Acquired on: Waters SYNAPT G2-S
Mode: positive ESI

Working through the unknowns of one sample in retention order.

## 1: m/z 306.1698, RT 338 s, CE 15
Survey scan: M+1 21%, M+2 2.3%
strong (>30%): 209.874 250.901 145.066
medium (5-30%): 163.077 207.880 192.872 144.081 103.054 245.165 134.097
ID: Best ion formula, uncertain: C17H24NO4+. Much of the strong signal is not assigned to this ion.

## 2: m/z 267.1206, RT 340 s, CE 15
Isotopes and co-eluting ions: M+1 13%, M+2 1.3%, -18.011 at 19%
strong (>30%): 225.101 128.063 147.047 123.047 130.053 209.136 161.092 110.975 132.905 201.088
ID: Best ion formula, uncertain: C14H19O5+. This scan alone may not settle the call. Much of the strong signal is not assigned to this ion.

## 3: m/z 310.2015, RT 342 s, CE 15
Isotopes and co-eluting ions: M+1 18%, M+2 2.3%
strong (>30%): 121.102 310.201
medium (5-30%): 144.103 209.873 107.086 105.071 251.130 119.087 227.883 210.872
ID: A weak lead: CAR 10:3, C17H27NO4, [M+H]+. Estimated probability 0.55.
Peak formulas, by exact mass: m/z 310.201 C17H28NO4+ (precursor) | m/z 144.103 C7H14NO2+ | m/z 121.102 C9H13+ | m/z 119.087 C9H11+ | m/z 107.086 C8H11+ | m/z 105.071 C8H9+

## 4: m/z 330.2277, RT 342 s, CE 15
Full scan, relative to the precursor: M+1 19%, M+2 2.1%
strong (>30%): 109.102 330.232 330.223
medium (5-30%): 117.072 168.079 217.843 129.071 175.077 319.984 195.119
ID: Best ion formula, uncertain: C17H32NO5+. This scan alone may not settle the call. Estimated probability 0.82.
Peak formulas, by exact mass: m/z 330.232 C17H32NO5+ (precursor) | m/z 175.077 C11H11O2+ | m/z 129.071 C10H9+ | m/z 109.102 C8H13+

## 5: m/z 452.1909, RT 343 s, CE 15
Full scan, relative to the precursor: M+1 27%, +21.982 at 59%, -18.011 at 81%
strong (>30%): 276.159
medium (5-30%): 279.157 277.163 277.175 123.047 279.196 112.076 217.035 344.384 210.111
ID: Best ion formula, uncertain: C22H30NO9+. Estimated probability 0.60.
Peak formulas, by exact mass: m/z 279.196 C17H27O3+ | m/z 279.157 C16H23O4+ | m/z 276.159 C16H22NO3+ | m/z 217.035 C8H9O7+ | m/z 210.111 C11H16NO3+ | m/z 112.076 C6H10NO+

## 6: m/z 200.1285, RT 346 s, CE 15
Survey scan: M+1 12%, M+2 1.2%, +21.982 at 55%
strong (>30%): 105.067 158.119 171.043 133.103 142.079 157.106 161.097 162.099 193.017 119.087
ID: Best ion formula, uncertain: C10H18NO3+. Much of the strong signal is not assigned to this ion.

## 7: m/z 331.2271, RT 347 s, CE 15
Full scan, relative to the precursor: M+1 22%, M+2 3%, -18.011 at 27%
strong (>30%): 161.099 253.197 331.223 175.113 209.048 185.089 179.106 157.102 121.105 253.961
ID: Best ion formula, uncertain: C21H31O3+. Much of the strong signal is not assigned to this ion.

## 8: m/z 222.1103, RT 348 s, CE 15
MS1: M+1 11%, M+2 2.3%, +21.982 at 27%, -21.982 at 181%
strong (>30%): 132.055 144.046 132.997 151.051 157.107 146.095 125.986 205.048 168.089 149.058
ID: Best ion formula, uncertain: C10H17NNaO3+. This ion alone may not settle the call. Much of the strong signal is not assigned to this ion.

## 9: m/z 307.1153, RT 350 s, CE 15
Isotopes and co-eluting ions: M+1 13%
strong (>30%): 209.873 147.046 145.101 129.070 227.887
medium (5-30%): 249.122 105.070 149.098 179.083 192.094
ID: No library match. No formula scored well. Fragments with one fitting formula: 145.101 C11H13+, 129.070 C10H9+.

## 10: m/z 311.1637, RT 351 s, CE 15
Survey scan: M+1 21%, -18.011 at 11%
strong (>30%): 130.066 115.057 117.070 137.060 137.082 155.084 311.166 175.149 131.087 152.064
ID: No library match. No formula scored well. Fragments with one fitting formula: 131.087 C10H11+, 130.066 C9H8N+, 117.070 C9H9+.

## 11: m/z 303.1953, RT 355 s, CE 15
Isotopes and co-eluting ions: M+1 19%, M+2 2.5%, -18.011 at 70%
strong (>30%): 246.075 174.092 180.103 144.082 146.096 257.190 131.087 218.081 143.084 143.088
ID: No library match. No formula scored well. Losses from the precursor: CH2O2 to 257.190. Fragments with one fitting formula: 131.087 C10H11+.

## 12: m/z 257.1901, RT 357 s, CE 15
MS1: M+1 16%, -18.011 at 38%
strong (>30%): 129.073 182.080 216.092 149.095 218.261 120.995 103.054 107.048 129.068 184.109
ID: Best ion formula, uncertain: C18H25O+. This scan alone may not settle the call. Much of the strong signal is not assigned to this ion.

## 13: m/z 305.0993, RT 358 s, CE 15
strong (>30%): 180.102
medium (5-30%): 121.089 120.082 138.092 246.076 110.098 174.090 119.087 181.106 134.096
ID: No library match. No formula scored well. Fragments with one fitting formula: 120.082 C8H10N+, 119.087 C9H11+.

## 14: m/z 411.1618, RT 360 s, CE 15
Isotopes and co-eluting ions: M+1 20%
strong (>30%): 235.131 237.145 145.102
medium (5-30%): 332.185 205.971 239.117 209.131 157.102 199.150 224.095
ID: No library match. No formula scored well. Losses from the precursor: C6H8O6 to 235.131. Fragments with one fitting formula: 157.102 C12H13+, 145.102 C11H13+.

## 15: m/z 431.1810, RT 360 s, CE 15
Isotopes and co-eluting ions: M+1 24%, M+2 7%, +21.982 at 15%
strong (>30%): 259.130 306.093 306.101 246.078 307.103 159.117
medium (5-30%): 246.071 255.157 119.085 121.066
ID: Best ion formula, uncertain: C22H27N2O7+. This scan alone may not settle the call. Estimated probability 0.76.
Peak formulas, by exact mass: m/z 259.130 C11H19N2O5+ | m/z 246.078 C13H12NO4+ | m/z 159.117 C12H15+ | m/z 121.066 C8H9O+ | m/z 119.085 C9H11+

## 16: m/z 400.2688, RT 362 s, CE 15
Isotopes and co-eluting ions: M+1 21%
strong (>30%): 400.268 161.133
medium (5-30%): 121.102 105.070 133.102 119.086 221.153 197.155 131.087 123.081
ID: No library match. Ranked ion formulas (unconfirmed): C21H38NO6+ (75% of fragment height). Under C21H38NO6+: main product ions: 221.153 C14H21O2+, 197.155 C12H21O2+, 161.133 C12H17+, 133.102 C10H13+, 123.081 C8H11O+, 121.102 C9H13+, 119.086 C9H11+, 105.070 C8H9+.

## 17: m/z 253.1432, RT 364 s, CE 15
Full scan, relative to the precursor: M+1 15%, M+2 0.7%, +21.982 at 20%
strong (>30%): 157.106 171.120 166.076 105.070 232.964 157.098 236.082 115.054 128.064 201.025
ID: Best ion formula, uncertain: C14H21O4+. This scan alone may not settle the call. Much of the strong signal is not assigned to this ion.

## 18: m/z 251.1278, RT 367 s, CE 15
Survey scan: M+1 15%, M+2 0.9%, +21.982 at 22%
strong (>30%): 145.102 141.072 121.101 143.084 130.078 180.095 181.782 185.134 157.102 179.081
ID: Likely formula C14H18O4 ([M+H]+, ion C14H19O4+).

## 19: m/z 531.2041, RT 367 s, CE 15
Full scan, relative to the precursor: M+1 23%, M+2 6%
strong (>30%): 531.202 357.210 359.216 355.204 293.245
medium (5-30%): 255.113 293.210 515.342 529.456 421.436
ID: The ion is C22H36NaO13+. This scan alone may not settle the call.

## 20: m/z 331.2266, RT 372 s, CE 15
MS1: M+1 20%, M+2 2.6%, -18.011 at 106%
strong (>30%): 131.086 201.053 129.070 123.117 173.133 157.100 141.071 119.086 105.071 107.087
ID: Best ion formula, uncertain: C21H31O3+. Estimated probability 0.87.
Peak formulas, by exact mass: m/z 173.133 C13H17+ | m/z 157.100 C12H13+ | m/z 141.071 C11H9+ | m/z 131.086 C10H11+ | m/z 129.070 C10H9+ | m/z 123.117 C9H15+ | m/z 119.086 C9H11+ | m/z 105.071 C8H9+

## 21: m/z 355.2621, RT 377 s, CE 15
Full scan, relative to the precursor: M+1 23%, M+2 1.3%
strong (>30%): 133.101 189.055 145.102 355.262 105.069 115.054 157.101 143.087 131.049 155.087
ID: Best ion formula, uncertain: C24H35O2+. This spectrum alone may not be enough to confirm it. Estimated probability 0.56.
Peak formulas, by exact mass: m/z 355.262 C24H35O2+ (precursor) | m/z 157.101 C12H13+ | m/z 155.087 C12H11+ | m/z 145.102 C11H13+ | m/z 143.087 C11H11+ | m/z 133.101 C10H13+ | m/z 131.049 C9H7O+ | m/z 115.054 C9H7+ | m/z 105.069 C8H9+

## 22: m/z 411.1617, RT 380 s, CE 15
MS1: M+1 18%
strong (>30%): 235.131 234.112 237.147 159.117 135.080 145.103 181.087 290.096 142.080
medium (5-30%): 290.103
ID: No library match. No formula scored well. Losses from the precursor: C6H8O6 to 235.131. Fragments with one fitting formula: 159.117 C12H15+.

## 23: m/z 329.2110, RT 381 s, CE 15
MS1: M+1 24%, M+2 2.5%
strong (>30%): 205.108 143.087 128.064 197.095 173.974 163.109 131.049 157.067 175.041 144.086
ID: Best ion formula, uncertain: C21H29O3+. Much of the strong signal is not assigned to this ion.

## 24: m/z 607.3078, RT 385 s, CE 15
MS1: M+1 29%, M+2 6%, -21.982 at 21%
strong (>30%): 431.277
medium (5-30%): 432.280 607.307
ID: [M+Na]+ of C30H48O11; a weak lead is Cholic acid glucuronide, CC(CCC(=O)O)C1CCC2C3C(O)CC4CC(OC5OC(C(=O)O)C(O)C(O)C5O)CCC4(C)C3CC(O)C12C or something close to it. Estimated probability 0.51.
Peak formulas, by exact mass: m/z 607.307 C30H48NaO11+ (precursor) | m/z 431.277 C24H40NaO5+

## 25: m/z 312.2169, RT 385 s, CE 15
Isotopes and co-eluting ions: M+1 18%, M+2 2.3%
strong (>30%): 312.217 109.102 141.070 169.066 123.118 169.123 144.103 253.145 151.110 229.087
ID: Best ion formula, uncertain: C17H30NO4+. Estimated probability 0.84.
Peak formulas, by exact mass: m/z 312.217 C17H30NO4+ (precursor) | m/z 253.145 C14H21O4+ | m/z 169.123 C10H17O2+ | m/z 169.066 C12H9O+ | m/z 144.103 C7H14NO2+ | m/z 141.070 C11H9+ | m/z 123.118 C9H15+ | m/z 109.102 C8H13+

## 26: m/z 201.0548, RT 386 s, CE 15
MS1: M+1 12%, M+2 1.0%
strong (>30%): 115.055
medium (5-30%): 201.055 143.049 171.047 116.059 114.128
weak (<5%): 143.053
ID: The ion is C12H9O3+. This scan alone may not settle the call. Estimated probability 0.91.
Peak formulas, by exact mass: m/z 201.055 C12H9O3+ (precursor) | m/z 143.049 C10H7O+ | m/z 115.055 C9H7+
Chance of each structure for C12H10O4 [M+H-H2O]+: Piperic Acid, O=C(O)C=CC=Cc1ccc2c(c1)OCO2 19% | other 81%

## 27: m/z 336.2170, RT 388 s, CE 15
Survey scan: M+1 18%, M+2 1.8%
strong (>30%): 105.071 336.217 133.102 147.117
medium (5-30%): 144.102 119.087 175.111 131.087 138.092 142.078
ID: Best ion formula, uncertain: C19H30NO4+. Estimated probability 0.87.
Peak formulas, by exact mass: m/z 336.217 C19H30NO4+ (precursor) | m/z 175.111 C12H15O+ | m/z 147.117 C11H15+ | m/z 144.102 C7H14NO2+ | m/z 138.092 C8H12NO+ | m/z 133.102 C10H13+ | m/z 119.087 C9H11+ | m/z 105.071 C8H9+

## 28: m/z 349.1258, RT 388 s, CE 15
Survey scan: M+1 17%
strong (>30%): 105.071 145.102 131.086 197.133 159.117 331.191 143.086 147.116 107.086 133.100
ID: Best ion formula, uncertain: C18H21O7+. This spectrum alone may not be enough to confirm it. Estimated probability 0.65.
Peak formulas, by exact mass: m/z 197.133 C15H17+ | m/z 159.117 C12H15+ | m/z 147.116 C11H15+ | m/z 145.102 C11H13+ | m/z 143.086 C11H11+ | m/z 133.100 C10H13+ | m/z 131.086 C10H11+ | m/z 107.086 C8H11+ | m/z 105.071 C8H9+

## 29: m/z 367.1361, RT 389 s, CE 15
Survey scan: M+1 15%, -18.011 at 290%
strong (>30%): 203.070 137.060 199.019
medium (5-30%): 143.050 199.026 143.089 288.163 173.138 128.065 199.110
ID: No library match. No formula scored well. Fragments with one fitting formula: 173.138 C7H17N4O+.

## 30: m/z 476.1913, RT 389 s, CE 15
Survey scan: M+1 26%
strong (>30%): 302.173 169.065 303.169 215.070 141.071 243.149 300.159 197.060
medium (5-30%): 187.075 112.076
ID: Best ion formula, uncertain: C24H30NO9+. Estimated probability 0.59.
Peak formulas, by exact mass: m/z 300.159 C18H22NO3+ | m/z 215.070 C13H11O3+ | m/z 197.060 C13H9O2+ | m/z 187.075 C12H11O2+ | m/z 169.065 C12H9O+ | m/z 141.071 C11H9+ | m/z 112.076 C6H10NO+

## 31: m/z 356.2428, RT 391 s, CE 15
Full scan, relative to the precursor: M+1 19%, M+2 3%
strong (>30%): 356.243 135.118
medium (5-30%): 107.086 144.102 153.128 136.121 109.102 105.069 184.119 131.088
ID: Best ion formula, uncertain: C19H34NO5+. This scan alone may not settle the call. Estimated probability 0.80.
Peak formulas, by exact mass: m/z 356.243 C19H34NO5+ (precursor) | m/z 153.128 C10H17O+ | m/z 144.102 C7H14NO2+ | m/z 135.118 C10H15+ | m/z 109.102 C8H13+ | m/z 107.086 C8H11+ | m/z 105.069 C8H9+

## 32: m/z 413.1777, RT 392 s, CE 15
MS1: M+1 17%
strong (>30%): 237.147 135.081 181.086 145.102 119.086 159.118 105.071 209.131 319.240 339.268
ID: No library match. Ranked ion formulas (unconfirmed): C18H30NaO9+ (82% of fragment height). Losses from the precursor: C6H8O6 to 237.147. Fragments with one fitting formula: 159.118 C12H15+, 145.102 C11H13+, 119.086 C9H11+, 105.071 C8H9+.

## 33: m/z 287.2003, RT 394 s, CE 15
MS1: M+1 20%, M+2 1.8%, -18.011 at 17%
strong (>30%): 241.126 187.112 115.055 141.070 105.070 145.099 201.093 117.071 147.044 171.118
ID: Best ion formula, uncertain: C19H27O2+. Much of the strong signal is not assigned to this ion.

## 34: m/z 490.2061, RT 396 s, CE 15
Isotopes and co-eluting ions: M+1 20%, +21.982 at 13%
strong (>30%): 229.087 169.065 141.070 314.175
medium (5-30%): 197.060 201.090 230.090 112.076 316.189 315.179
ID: Best ion formula, uncertain: C25H32NO9+. Estimated probability 0.60.
Peak formulas, by exact mass: m/z 316.189 C19H26NO3+ | m/z 314.175 C19H24NO3+ | m/z 229.087 C14H13O3+ | m/z 201.090 C13H13O2+ | m/z 197.060 C13H9O2+ | m/z 169.065 C12H9O+ | m/z 141.070 C11H9+ | m/z 112.076 C6H10NO+
